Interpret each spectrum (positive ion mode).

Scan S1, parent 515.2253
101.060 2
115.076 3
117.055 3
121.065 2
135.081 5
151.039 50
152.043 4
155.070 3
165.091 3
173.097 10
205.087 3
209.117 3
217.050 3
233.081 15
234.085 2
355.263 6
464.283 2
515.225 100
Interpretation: Best ion formula, uncertain: C26H36NaO9+. Another ion of the same compound would help confirm this. RT 8.0 min.
Peak formulas, by exact mass: 101.060: C5H9O2+; 115.076: C6H11O2+; 117.055: C5H9O3+; 121.065: C8H9O+; 135.081: C9H11O+; 151.039: C8H7O3+; 155.070: C8H11O3+; 165.091: C10H13O2+; 173.097: C12H13O+; 205.087: C12H13O3+; 209.117: C12H17O3+; 217.050: C12H9O4+; 233.081: C13H13O4+; 515.225: C26H36NaO9+ (precursor)

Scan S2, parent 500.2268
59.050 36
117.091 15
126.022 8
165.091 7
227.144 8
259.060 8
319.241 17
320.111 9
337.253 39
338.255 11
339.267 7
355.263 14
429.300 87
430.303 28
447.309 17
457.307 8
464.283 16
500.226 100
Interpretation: Small ions: 117.091 C6H13O2+. No confident formula. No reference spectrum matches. RT 8.0 min.

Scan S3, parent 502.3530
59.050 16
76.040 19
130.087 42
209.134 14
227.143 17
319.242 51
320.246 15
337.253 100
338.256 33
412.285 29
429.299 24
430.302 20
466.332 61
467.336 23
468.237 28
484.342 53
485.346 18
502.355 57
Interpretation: Precursor loses 2 H2O to 466.332. Small ions: 130.087 C6H12NO2+, 76.040 C2H6NO2+. No confident formula. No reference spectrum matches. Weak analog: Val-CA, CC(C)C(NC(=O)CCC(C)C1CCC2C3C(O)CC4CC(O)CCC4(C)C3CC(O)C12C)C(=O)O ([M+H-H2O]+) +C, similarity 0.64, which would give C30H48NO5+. RT 8.1 min.

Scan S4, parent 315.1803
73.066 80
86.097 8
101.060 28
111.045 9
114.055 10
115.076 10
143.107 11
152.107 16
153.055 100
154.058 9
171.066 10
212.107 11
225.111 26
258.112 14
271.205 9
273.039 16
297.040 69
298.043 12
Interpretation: Small ions: 143.107 C8H15O2+, 115.076 C6H11O2+, 114.055 C5H8NO2+, 111.045 C6H7O2+, 101.060 C5H9O2+, 86.097 C5H12N+. No confident formula. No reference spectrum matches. RT 8.0 min.

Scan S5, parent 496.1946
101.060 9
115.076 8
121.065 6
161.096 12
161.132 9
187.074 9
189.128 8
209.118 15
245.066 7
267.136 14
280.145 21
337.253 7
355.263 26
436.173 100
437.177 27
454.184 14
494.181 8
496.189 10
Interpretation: C25H31NNaO8+; most likely C25H31NO8 as [M+Na]+. No structure assigned. This scan alone may not settle the call. RT 8.1 min.
Peak formulas, by exact mass: 101.060: C5H9O2+; 115.076: C6H11O2+; 121.065: C8H9O+; 161.096: C11H13O+; 161.132: C12H17+; 187.074: C10H12NaO2+; 189.128: C13H17O+; 209.118: C12H17O3+; 245.066: C10H13O7+; 267.136: C16H20NaO2+; 280.145: C17H21NaO2+•; 436.173: C23H27NNaO6+ (C2H4O2 lost); 454.184: C23H29NNaO7+ (C2H2O lost)

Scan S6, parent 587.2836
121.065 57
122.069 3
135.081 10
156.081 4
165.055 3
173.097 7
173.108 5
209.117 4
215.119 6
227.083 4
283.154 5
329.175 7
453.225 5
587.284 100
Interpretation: C30H44NaO10+; most likely C30H44O10 as [M+Na]+. No structure assigned. Another ion of the same compound would help confirm this. RT 8.0 min.
Peak formulas, by exact mass: 121.065: C8H9O+; 135.081: C9H11O+; 165.055: C9H9O3+; 173.097: C12H13O+; 209.117: C12H17O3+; 283.154: C15H23O5+; 453.225: C25H34NaO6+ (C5H10O4 lost); 587.284: C30H44NaO10+ (precursor)

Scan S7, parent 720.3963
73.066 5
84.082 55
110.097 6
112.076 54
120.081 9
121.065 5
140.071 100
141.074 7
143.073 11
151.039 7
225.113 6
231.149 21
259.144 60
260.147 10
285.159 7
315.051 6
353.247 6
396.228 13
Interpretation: Small ions: 140.071 C7H10NO2+, 121.065 C8H9O+, 120.081 C8H10N+, 112.076 C6H10NO+, 110.097 C7H12N+, 84.082 C5H10N+. Often a marker: 84.082 (lysine or pipecolate immonium); isomers are possible. No confident formula. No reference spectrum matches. RT 8.0 min.

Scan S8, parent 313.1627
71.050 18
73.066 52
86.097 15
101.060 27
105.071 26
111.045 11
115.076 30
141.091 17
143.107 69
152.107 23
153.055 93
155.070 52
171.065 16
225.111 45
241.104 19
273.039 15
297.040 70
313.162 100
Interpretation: Small ions: 143.107 C8H15O2+, 141.091 C8H13O2+, 115.076 C6H11O2+, 111.045 C6H7O2+, 105.071 C8H9+, 101.060 C5H9O2+, 86.097 C5H12N+, 73.066 C4H9O+. Often a marker: 86.097 (leucine or isoleucine immonium); isomers are possible. No confident formula. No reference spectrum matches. RT 8.0 min.

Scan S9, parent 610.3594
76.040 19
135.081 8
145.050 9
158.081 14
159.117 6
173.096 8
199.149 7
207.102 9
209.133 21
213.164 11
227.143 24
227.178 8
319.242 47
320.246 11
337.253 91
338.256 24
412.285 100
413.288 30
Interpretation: Small ions: 159.117 C12H15+, 135.081 C9H11O+, 76.040 C2H6NO2+. No confident formula. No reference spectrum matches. RT 8.0 min.

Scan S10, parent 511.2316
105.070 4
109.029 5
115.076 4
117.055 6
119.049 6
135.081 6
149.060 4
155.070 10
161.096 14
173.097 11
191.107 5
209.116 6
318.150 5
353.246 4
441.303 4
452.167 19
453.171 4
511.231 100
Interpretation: Small ions: 135.081 C9H11O+, 117.055 C5H9O3+, 115.076 C6H11O2+, 109.029 C6H5O2+, 105.070 C8H9+. No confident formula. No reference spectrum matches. RT 8.0 min.

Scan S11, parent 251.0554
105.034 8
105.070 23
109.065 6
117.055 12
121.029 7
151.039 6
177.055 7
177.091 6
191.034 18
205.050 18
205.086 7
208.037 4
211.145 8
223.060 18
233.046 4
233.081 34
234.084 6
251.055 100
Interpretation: C12H11O6+; most likely C12H10O6 as [M+H]+. No structure assigned. RT 8.0 min.
Peak formulas, by exact mass: 105.034: C7H5O+ (C5H6O5 lost); 105.070: C8H9+ (C4H2O6 lost); 121.029: C7H5O2+ (C5H6O4 lost); 151.039: C8H7O3+ (C4H4O3 lost); 177.055: C10H9O3+ (C2H2O3 lost); 191.034: C10H7O4+ (C2H4O2 lost); 205.050: C11H9O4+ (CH2O2 lost); 208.037: C10H8O5+•; 223.060: C11H11O5+ (CO lost); 233.046: C12H9O5+ (H2O lost); 251.055: C12H11O6+ (precursor)

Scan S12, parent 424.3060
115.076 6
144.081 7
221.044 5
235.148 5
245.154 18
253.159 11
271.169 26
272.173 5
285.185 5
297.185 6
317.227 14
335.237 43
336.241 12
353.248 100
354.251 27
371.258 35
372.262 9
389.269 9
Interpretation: Tentatively 7-Ketodeoxycholic acid, CC(CCC(=O)O)C1CCC2C3C(=O)CC4CC(O)CCC4(C)C3CC(O)C12C (C24H38O5, [M+NH4]+). RT 8.1 min.
Structure candidates for C24H38O5 [M+NH4]+, most likely first: 7-Ketodeoxycholic acid, CC(CCC(=O)O)C1CCC2C3C(=O)CC4CC(O)CCC4(C)C3CC(O)C12C 0.65; none of these 0.35
Peak formulas, by exact mass: 115.076: C6H11O2+; 335.237: C24H31O+ (H11NO4 lost); 353.248: C24H33O2+ (H9NO3 lost); 371.258: C24H35O3+ (2 H2O + NH3 lost); 389.269: C24H37O4+ (H2O + NH3 lost)

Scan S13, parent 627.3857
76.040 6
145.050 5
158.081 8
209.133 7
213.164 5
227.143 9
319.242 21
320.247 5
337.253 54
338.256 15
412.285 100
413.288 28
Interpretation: Best ion formula, uncertain: C32H55N2O10+. RT 8.0 min.
Peak formulas, by exact mass: 76.040: C2H6NO2+; 145.050: C6H9O4+; 158.081: C7H12NO3+; 209.133: C16H17+; 213.164: C16H21+; 227.143: C16H19O+; 319.242: C24H31+; 337.253: C24H33O+; 412.285: C23H40O6+•

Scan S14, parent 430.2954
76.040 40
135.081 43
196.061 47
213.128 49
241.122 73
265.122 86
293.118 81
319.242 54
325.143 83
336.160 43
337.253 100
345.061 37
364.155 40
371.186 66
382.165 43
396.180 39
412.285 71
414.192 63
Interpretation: Best ion formula, uncertain: C26H40NO4+. RT 8.0 min.

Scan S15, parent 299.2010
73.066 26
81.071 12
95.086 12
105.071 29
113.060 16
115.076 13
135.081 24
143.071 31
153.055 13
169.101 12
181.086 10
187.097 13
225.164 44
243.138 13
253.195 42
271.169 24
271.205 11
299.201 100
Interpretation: Best ion formula, uncertain: C20H27O2+. This scan alone may not settle the call. RT 8.0 min.
Peak formulas, by exact mass: 73.066: C4H9O+; 81.071: C6H9+; 95.086: C7H11+; 105.071: C8H9+ (C12H18O2 lost); 113.060: C6H9O2+ (C14H18 lost); 115.076: C6H11O2+ (C14H16 lost); 135.081: C9H11O+ (C11H16O lost); 169.101: C13H13+ (C7H14O2 lost); 225.164: C17H21+ (C3H6O2 lost); 243.138: C16H19O2+ (C4H8 lost); 253.195: C19H25+ (CH2O2 lost); 271.169: C18H23O2+ (C2H4 lost); 271.205: C19H27O+ (CO lost); 299.201: C20H27O2+ (precursor)

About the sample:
Sample origin: Fusarium fujikuroi
Mass spectrometer: Q Exactive
Medium: low-nitrogen ICI medium (6 mM NH4NO3)
Treatment: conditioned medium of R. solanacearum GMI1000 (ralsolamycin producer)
Material: culture extract
Dataset: Fusarium
Accession: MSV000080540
